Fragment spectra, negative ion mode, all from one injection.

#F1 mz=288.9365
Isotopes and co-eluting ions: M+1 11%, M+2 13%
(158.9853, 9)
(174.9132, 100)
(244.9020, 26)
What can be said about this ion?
Reads as inorganic or metal-containing ion. (p = 0.65). tR 10.1 min. Collision energy 35.

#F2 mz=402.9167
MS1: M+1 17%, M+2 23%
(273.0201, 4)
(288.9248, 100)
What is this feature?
Reads as inorganic or metal-containing ion. This scan alone may not settle the call. (p = 0.78). tR 10.1 min. Collision energy 35.

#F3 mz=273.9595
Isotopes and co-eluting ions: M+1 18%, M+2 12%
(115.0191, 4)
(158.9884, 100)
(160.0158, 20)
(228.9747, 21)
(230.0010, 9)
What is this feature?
Reads as inorganic or metal-containing ion. This scan alone may not settle the call. (p = 0.78). tR 9.9 min. Collision energy 35.

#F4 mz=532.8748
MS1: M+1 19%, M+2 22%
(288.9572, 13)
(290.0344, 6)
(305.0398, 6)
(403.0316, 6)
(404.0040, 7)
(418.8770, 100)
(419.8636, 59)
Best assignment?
Reads as inorganic or metal-containing ion. (p = 0.65). tR 10.0 min. Collision energy 35.

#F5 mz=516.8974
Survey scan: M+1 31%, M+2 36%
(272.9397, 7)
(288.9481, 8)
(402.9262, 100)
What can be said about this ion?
Reads as inorganic or metal-containing ion. This scan alone may not settle the call. (p = 0.78). tR 9.7 min. Collision energy 35.

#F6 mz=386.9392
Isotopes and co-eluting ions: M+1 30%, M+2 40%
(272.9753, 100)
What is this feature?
Reads as inorganic or metal-containing ion. This scan alone may not settle the call. (p = 0.78). tR 9.7 min. Collision energy 35.

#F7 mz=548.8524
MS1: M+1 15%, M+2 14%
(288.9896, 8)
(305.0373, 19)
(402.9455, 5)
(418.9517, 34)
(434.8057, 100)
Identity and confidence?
Reads as inorganic or metal-containing ion. (p = 0.65). tR 10.0 min. Collision energy 35.

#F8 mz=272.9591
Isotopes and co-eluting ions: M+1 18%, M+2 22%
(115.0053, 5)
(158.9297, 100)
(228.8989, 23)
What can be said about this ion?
Reads as inorganic or metal-containing ion. (p = 0.80). tR 9.7 min. Collision energy 35.

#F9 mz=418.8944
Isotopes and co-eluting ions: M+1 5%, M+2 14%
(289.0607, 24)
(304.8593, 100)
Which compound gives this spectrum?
Reads as inorganic or metal-containing ion. This scan alone may not settle the call. (p = 0.78). tR 9.9 min. Collision energy 35.

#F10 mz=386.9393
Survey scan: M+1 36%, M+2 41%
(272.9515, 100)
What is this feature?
Reads as inorganic or metal-containing ion. This scan alone may not settle the call. (p = 0.78). tR 9.7 min. Collision energy 35.

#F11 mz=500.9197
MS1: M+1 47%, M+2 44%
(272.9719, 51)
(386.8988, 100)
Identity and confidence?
Reads as inorganic or metal-containing ion. This scan alone may not settle the call. (p = 0.78). tR 9.8 min. Collision energy 35.

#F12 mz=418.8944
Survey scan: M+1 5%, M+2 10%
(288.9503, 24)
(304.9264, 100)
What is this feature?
Reads as inorganic or metal-containing ion. (p = 0.65). tR 9.9 min. Collision energy 35.

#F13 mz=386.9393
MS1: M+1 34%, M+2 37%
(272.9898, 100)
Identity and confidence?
Reads as inorganic or metal-containing ion. This scan alone may not settle the call. (p = 0.78). tR 9.7 min. Collision energy 35.

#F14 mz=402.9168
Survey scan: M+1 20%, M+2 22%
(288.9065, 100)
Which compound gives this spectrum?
Reads as inorganic or metal-containing ion. This scan alone may not settle the call. (p = 0.78). tR 10.1 min. Collision energy 35.

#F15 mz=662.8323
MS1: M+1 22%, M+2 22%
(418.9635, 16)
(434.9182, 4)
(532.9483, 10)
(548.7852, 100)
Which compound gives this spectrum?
Reads as inorganic or metal-containing ion. (p = 0.65). tR 10.1 min. Collision energy 35.

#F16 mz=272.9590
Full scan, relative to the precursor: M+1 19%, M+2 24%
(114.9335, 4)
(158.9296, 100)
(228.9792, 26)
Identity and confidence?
Reads as inorganic or metal-containing ion. (p = 0.65). tR 10.1 min. Collision energy 35.

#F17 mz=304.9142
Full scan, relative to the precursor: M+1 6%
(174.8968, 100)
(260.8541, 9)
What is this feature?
Reads as inorganic or metal-containing ion. This scan alone may not settle the call. (p = 0.78). tR 10.0 min. Collision energy 35.

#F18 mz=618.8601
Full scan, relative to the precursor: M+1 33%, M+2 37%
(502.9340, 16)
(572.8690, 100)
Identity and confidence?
Reads as inorganic or metal-containing ion. (p = 0.65). tR 9.8 min. Collision energy 35.

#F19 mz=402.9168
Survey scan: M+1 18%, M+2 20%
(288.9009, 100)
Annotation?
Reads as inorganic or metal-containing ion. This scan alone may not settle the call. (p = 0.78). tR 9.7 min. Collision energy 35.

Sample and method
Listed for the study as a whole: Petroselinum crispum, blank sample
Mass spectrometer: LTQ-FT (Thermo Fisher Scientific)
Sample metadata: cultivar: Paramount; tissue: shoot; organism: Petroselinum crispum
Data set: LC-MS analysis of parsley
Repository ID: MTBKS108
